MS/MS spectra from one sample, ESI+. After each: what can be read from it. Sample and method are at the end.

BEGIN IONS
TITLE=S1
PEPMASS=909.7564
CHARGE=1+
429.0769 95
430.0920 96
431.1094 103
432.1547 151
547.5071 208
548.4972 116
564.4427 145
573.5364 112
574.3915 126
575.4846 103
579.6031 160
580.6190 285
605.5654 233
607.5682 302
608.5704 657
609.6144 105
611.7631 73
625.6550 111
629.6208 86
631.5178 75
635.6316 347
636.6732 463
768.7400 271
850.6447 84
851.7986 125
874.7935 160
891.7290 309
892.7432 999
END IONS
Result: Ion formula probably C57H101N2O6+. Another ion of the same compound would help confirm this. Retention time: 67.9 min.

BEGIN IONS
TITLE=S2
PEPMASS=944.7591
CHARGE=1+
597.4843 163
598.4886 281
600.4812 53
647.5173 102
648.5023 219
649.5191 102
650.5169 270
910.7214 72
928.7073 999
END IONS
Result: Ion formula probably C61H102NO6+. Retention time: 67.9 min.

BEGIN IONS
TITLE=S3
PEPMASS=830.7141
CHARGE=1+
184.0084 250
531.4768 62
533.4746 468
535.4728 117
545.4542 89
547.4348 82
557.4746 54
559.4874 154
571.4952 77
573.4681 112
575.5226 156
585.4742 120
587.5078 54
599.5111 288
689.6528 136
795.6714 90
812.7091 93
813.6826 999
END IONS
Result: Ion formula probably C52H96NO6+. Retention time: 68.1 min.

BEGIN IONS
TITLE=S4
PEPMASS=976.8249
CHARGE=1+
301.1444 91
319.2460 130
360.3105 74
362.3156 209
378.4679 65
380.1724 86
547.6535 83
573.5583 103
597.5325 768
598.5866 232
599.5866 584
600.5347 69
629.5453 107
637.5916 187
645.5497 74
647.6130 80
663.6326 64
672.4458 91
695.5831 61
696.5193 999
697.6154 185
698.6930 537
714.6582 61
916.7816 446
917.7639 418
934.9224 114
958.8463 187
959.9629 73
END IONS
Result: Ion formula probably C63H110NO6+. Retention time: 68.1 min.

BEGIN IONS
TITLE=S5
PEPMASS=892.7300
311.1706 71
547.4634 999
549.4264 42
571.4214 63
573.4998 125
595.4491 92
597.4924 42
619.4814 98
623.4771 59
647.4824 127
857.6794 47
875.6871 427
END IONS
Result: The ion is C57H98NO6+. Retention time: 68.1 min.

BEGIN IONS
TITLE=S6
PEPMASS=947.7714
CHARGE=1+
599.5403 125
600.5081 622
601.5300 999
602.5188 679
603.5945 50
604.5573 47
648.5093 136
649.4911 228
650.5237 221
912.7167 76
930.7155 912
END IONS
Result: Ion formula probably C60H103N2O6+. Another ion of the same compound would help confirm this. Retention time: 68.2 min.
Peaks:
- m/z 599.5403 C43H69N+•
- m/z 600.5081 C42H66NO+
- m/z 601.5300 C43H69O+
- m/z 648.5093 C43H68O4+•
- m/z 649.4911 C41H65N2O4+
- m/z 650.5237 C43H70O4+•

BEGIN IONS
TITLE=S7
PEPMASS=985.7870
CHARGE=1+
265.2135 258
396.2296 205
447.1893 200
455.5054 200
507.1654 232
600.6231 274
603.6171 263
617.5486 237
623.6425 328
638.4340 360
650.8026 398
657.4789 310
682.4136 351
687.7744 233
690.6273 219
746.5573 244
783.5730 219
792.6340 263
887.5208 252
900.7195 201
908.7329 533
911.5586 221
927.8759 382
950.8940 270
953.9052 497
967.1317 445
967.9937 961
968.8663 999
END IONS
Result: The ion is C63H105N2O6+. Another ion of the same compound would help confirm this. Retention time: 68.3 min.

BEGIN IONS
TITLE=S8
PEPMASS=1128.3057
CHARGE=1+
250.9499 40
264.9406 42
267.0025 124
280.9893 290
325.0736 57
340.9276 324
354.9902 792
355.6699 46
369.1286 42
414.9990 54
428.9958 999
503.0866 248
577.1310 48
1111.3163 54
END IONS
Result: Reads as siloxane background ion. A better scan would help confirm this. Retention time: 68.3 min.

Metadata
Organism: Mus musculus
Preparation in this study: Modified Folch chloroform-methanol-water extraction; lipid layer in methanol; nanoUPLC HSS T3 column, 90 min gradient; Velos Orbitrap, HCD and CID, positive mode.
Method: LC-MS/MS lipidomics, HSS T3 column, Velos Orbitrap, positive mode
Strain: C57BL/6J
Material: lung
Project: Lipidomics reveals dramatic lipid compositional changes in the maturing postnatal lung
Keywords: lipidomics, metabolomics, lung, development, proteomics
